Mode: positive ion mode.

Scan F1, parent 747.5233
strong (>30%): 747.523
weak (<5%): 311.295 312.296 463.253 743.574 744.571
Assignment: Main product ions: 463.253 C20H40NaO10+, 311.295 C20H39O2+. Tentative composition C38H76NaO12+. Retention 472 s.

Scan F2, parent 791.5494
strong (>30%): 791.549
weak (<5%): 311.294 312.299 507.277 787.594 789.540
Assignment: Composition C40H80NaO13+; not identified further. Another ion of the same compound would help confirm this. Retention 472 s.

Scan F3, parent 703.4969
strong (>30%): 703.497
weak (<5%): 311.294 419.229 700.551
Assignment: Composition C36H72NaO11+; not identified further. This scan alone may not settle the call. Retention 473 s.
